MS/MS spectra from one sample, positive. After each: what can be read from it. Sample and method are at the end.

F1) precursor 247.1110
116.071 100 C5H10NO2+
104.053 94 C4H10NS+
86.097 52 C5H12N+
56.050 44 C3H6N+
166.086 32 C9H12NO2+ loss of CH7NOS
132.102 29 C6H14NO2+
184.043 29 C8H10NO2S+ loss of C2H9NO
201.124 28 C9H17N2O3+ loss of CH2S
184.097 23 C9H14NO3+ loss of CH5NS
88.039 20 C3H6NO2+
142.087 20 C7H12NO2+
230.048 19
212.092 19
247.109 18 precursor
Best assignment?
Tentatively Methionylproline, CSCCC(N)C(=O)N1CCCC1C(=O)O or a related isomer (C10H18N2O3S, [M+H]+). Likely class: Carboxylic acids and derivatives. It comes off at 0.6 min.
Possible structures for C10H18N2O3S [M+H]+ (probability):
Methionylproline, CSCCC(N)C(=O)N1CCCC1C(=O)O: 0.65
other: 0.35

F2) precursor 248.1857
86.097 100
132.102 78
167.107 77 C10H15O2+ loss of C2H11NO2
116.071 76
185.118 72 C10H17O3+ loss of C2H9NO
104.053 63
155.107 58 C9H15O2+ loss of C3H11NO2
201.124 58
88.039 58
70.065 55
109.065 47 C7H9O+
85.065 40 C5H9O+
56.050 38
127.076 37 C7H11O2+
Annotation?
Ion formula probably C12H26NO4+. It comes off at 0.7 min.

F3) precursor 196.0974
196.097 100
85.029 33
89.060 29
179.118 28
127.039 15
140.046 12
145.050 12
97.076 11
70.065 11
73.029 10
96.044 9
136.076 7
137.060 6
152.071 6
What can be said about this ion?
Neutral losses: C2H4O2 to 136.076. By mass alone: 152.071 C8H10NO2+, 140.046 C5H6N3O2+, 137.060 C8H9O2+, 136.076 C8H10NO+, 127.039 C6H7O3+, 96.044 C5H6NO+, 89.060 C4H9O2+, 85.029 C4H5O2+, 73.029 C3H5O2+, 70.065 C4H8N+. No confident formula. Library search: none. It comes off at 0.8 min.

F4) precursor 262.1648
86.096 100
197.129 77
132.102 75
84.045 54
243.134 52
81.034 51 C5H5O+
183.102 28 C10H15O3+ loss of C2H9NO2
70.065 24
164.921 22
102.055 22
101.060 22 C5H9O2+
198.113 21 C10H16NO3+ loss of C2H8O2
129.066 20
169.086 19 C9H13O3+ loss of C3H11NO2
What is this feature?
Composition C12H24NO5+; not identified further. A better scan would help confirm this. It comes off at 0.8 min.

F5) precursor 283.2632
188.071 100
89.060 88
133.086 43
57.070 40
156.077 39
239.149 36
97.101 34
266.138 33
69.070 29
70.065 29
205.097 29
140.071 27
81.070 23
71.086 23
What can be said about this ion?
By mass alone: 97.101 C7H13+, 89.060 C4H9O2+, 81.070 C6H9+, 71.086 C5H11+, 70.065 C4H8N+, 69.070 C5H9+, 57.070 C4H9+. No confident formula. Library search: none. It comes off at 0.8 min.

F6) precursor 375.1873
375.187 100 precursor
86.096 39 C5H12N+
84.081 24 C5H10N+
341.171 19
226.082 15 C9H12N3O4+
133.061 15 C4H9N2O3+
132.102 15 C6H14NO2+
84.044 14 C4H6NO+
116.071 14 C5H10NO2+
293.150 13
102.055 11 C4H8NO2+
294.145 11 C14H20N3O4+ loss of CH7NO3
216.123 11 C10H18NO4+
201.125 10
Annotation?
Ion C15H27N4O7+, likely [M+H]+ of C15H26N4O7; structure open. A better scan would help confirm this. It comes off at 0.8 min.

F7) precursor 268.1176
268.117 100 precursor
240.123 97 C12H18NO4+ loss of CO
152.082 78
251.139 76
250.107 71 C13H16NO4+ loss of H2O
148.113 69 C10H14N+
140.071 56 C7H10NO2+
73.029 53 C3H5O2+
176.108 50 C11H14NO+ loss of C2H4O4
134.097 45 C9H12N+
103.039 42 C4H7O3+
70.066 41 C4H8N+
101.060 41 C5H9O2+
102.055 40 C4H8NO2+
Annotation?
Ion formula probably C13H18NO5+. It comes off at 0.8 min.

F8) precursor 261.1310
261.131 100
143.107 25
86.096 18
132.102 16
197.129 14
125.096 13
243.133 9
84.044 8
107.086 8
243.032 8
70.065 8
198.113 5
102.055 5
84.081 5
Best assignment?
By mass alone: 132.102 C6H14NO2+, 125.096 C8H13O+, 107.086 C8H11+, 102.055 C4H8NO2+, 86.096 C5H12N+, 84.081 C5H10N+, 84.044 C4H6NO+, 70.065 C4H8N+. No confident formula. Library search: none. It comes off at 0.9 min.

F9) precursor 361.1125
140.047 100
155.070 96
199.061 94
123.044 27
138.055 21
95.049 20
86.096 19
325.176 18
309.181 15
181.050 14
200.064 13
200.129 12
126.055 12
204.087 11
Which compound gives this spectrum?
Neutral losses: C6H10O5 to 199.061, C6H12O6 to 181.050. By mass alone: 155.070 C8H11O3+, 138.055 C7H8NO2+, 126.055 C6H8NO2+, 123.044 C7H7O2+, 95.049 C6H7O+, 86.096 C5H12N+. No confident formula. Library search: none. It comes off at 0.9 min.

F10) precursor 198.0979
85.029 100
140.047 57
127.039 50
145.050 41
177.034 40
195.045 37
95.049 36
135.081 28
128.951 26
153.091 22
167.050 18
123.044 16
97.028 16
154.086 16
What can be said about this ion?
Ion formula probably C6H16NO6+. A better scan would help confirm this. Much of the strong signal is not assigned to this ion. It comes off at 1.2 min.

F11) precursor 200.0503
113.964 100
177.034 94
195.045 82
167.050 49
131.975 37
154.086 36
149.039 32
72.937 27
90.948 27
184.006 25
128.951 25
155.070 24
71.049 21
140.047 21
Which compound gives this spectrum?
By mass alone: 155.070 C8H11O3+, 71.049 C4H7O+. No confident formula. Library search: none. It comes off at 1.2 min.

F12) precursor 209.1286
209.129 100 precursor
149.060 47 C9H9O2+ loss of C2H8N2
140.035 32
105.034 26 C7H5O+
187.009 13
192.102 13 C11H14NO2+ loss of NH3
87.044 12 C4H7O2+
62.060 9 C2H8NO+
147.092 9 C9H11N2+ loss of C2H6O2
109.076 8 C6H9N2+
107.049 7 C7H7O+
164.107 7 C10H14NO+ loss of CH3NO
71.049 5 C4H7O+
55.055 5 C4H7+
Best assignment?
Ion formula probably C11H17N2O2+. It comes off at 1.2 min.

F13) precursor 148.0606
84.045 100 C4H6NO+ loss of CH2O2 + H2O
105.034 33
102.055 30 C4H8NO2+ loss of CH2O2
130.050 28 C5H8NO3+ loss of H2O
84.081 12
130.087 9
148.061 7 precursor
87.044 7 C4H7O2+ loss of CH3NO2
130.967 5
105.070 3
56.050 3
85.029 3
130.008 3
131.086 3
What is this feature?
Likely glutamic acid, NC(CCC(=O)O)C(=O)O (C5H9NO4, [M+H]+). Likely class: Carboxylic acids and derivatives. It comes off at 1.2 min.
Possible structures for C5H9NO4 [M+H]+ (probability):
glutamic acid, NC(CCC(=O)O)C(=O)O: 0.89
other: 0.11

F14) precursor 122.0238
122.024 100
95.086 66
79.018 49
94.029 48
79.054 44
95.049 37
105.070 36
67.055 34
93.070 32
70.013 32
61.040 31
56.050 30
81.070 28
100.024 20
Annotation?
Ion formula probably C6H4NO2+. It comes off at 1.2 min.

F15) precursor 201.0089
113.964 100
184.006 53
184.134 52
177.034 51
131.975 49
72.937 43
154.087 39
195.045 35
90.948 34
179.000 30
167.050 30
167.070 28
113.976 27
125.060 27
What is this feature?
Reads as iron adduct ion (FeC7H10N2Na+). It comes off at 1.2 min.

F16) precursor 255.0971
167.086 100
89.060 76 C4H9O2+
239.149 49
133.086 47
164.071 33 C9H10NO2+ loss of C2H5NO3
191.082 29 C10H11N2O2+ loss of CH2O2 + H2O
87.044 24 C4H7O2+
120.081 21 C8H10N+
147.092 19 C9H11N2+
70.065 18 C4H8N+
116.071 13 C5H10NO2+
255.098 11 precursor
148.076 10 C9H10NO+
112.076 10 C6H10NO+
Best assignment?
Composition C11H15N2O5+; not identified further. Likely class: Carboxylic acids and derivatives. It comes off at 1.3 min.

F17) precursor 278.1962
215.085 100
116.071 43 C5H10NO2+
70.065 19 C4H8N+
169.080 19
99.044 15 C5H7O2+
149.024 14
143.070 13 C7H11O3+
107.085 13 C8H11+
183.101 13 C10H15O3+ loss of C3H13NO2
101.060 13 C5H9O2+
109.102 12 C8H13+
219.057 12
124.087 12
84.081 11 C5H10N+
Which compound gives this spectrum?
Ion formula probably C13H28NO5+. Another ion of the same compound would help confirm this. It comes off at 1.3 min.

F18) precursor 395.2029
128.107 100 C7H14NO+
86.097 58 C5H12N+
275.160 37 C12H23N2O5+
136.076 23 C8H10NO+
233.150 11 C10H21N2O4+
257.150 11 C12H21N2O4+
120.081 9 C8H10N+
72.081 9 C4H10N+
116.071 9 C5H10NO2+
249.160 8 C14H21N2O2+
187.108 7 C8H15N2O3+
311.160 7 C15H23N2O5+ loss of CH8O4
129.110 7
187.144 7 C9H19N2O2+
What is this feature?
Ion formula probably C16H31N2O9+. It comes off at 1.3 min.

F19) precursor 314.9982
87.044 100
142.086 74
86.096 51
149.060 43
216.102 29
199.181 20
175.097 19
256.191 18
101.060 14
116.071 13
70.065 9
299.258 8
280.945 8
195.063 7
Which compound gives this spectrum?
By mass alone: 101.060 C5H9O2+, 87.044 C4H7O2+, 86.096 C5H12N+, 70.065 C4H8N+. No confident formula. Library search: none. It comes off at 1.4 min.

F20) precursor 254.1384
167.086 100
87.044 69 C4H7O2+
254.139 69 precursor
89.060 32 C4H9O2+
133.086 23 C6H13O3+
239.149 22
136.076 21 C8H10NO+
72.081 18 C4H10N+
101.060 16 C5H9O2+
191.082 15
239.055 14
164.071 13 C9H10NO2+ loss of C4H10O2
109.065 11 C7H9O+
237.160 11
What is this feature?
Ion formula probably C13H20NO4+. It comes off at 1.5 min.

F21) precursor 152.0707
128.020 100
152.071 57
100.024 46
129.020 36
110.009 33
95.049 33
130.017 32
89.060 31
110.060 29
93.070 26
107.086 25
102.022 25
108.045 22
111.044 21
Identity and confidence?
Ion C8H10NO2+, likely [M+H]+ of C8H9NO2; structure open. Much of the strong signal is not assigned to this ion. It comes off at 1.5 min.

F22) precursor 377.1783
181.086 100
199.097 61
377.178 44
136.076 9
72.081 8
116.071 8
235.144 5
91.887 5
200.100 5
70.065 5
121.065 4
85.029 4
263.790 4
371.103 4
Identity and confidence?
By mass alone: 136.076 C8H10NO+, 116.071 C5H10NO2+, 72.081 C4H10N+. No confident formula. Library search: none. It comes off at 1.6 min.

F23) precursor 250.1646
232.119 100
169.086 78 C9H13O3+ loss of C2H11NO2
189.114 78
101.060 71 C5H9O2+
55.055 66 C4H7+
151.123 63
123.080 62 C8H11O+
95.085 61 C7H11+
121.076 57
93.070 56 C7H9+
151.075 52 C9H11O2+ loss of C2H13NO3
168.109 50
70.065 49 C4H8N+
99.044 47 C5H7O2+
What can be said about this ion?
Ion formula probably C11H24NO5+. Another ion of the same compound would help confirm this. It comes off at 1.7 min.

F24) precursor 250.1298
250.130 100 precursor
232.119 15 C11H14N5O+ loss of H2O
189.114 11 C10H13N4+ loss of CH3NO2
101.060 7 C5H9O2+
86.096 6 C5H12N+
169.086 6
151.075 6
162.102 5 C9H12N3+ loss of C2H4N2O2
84.081 5 C5H10N+
70.065 4 C4H8N+
119.016 4
234.112 4 C11H14N4O2+•
142.005 3
100.124 3
Best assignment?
Ion formula probably C11H16N5O2+. It comes off at 1.7 min.

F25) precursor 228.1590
167.070 100
105.070 31 C8H9+
116.071 25
86.097 22
210.113 21
149.060 20
70.065 20
165.091 16 C10H13O2+ loss of C2H9NO
109.101 12 C8H13+
85.065 12 C5H9O+
144.102 12
123.081 11 C8H11O+
183.102 11 C10H15O3+ loss of C2H7N
99.081 11 C6H11O+
Identity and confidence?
Composition C12H22NO3+; not identified further. It comes off at 1.8 min.

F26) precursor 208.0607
162.055 100 C9H8NO2+ loss of CH2O2
208.061 15 precursor
163.058 11
59.050 4
96.044 3
115.076 3
123.081 2
190.108 2
87.044 2
Best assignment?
Ion C10H10NO4+, likely [M+H]+ of C10H9NO4; structure open. It comes off at 1.8 min.

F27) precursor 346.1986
167.082 100 C8H11N2O2+
70.065 72 C4H8N+
86.096 70 C5H12N+
215.067 45 C8H11N2O5+
114.055 43 C5H8NO2+
329.171 36 C15H25N2O6+ loss of NH3
113.071 33 C5H9N2O+
72.081 27 C4H10N+
172.061 26 C7H10NO4+
310.176 25 C15H24N3O4+ loss of 2 H2O
187.072 24 C7H11N2O4+
185.093 23 C8H13N2O3+
116.071 21 C5H10NO2+
169.061 19 C7H9N2O3+
Which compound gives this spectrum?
Ion C15H28N3O6+, likely [M+H]+ of C15H27N3O6; structure open. It comes off at 1.8 min.

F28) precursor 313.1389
236.091 100 C12H14NO4+ loss of C2H7NO2
160.076 73 C10H10NO+
260.092 71 C14H14NO4+ loss of 2 H2O + NH3
278.102 64 C14H16NO5+ loss of H2O + NH3
149.060 57 C9H9O2+
208.097 55 C11H14NO3+
192.102 36 C11H14NO2+
253.119 33 C12H17N2O4+ loss of C2H4O2
103.039 28 C4H7O3+
151.039 27 C8H7O3+
235.108 26 C12H15N2O3+ loss of C2H6O3
218.082 26 C12H12NO3+ loss of C2H9NO3
89.060 25 C4H9O2+
196.098 21 C10H14NO3+
Which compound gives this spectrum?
Ion C14H21N2O6+, likely [M+NH4]+ of C14H17NO6; structure open. It comes off at 1.8 min.

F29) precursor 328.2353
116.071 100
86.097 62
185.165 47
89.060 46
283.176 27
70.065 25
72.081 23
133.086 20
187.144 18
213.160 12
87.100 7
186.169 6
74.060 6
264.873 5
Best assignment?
By mass alone: 116.071 C5H10NO2+, 89.060 C4H9O2+, 86.097 C5H12N+, 74.060 C3H8NO+, 72.081 C4H10N+, 70.065 C4H8N+. No confident formula. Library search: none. It comes off at 2.0 min.

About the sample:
Species: Homo sapiens
Mass spectrometer: Q Exactive
Study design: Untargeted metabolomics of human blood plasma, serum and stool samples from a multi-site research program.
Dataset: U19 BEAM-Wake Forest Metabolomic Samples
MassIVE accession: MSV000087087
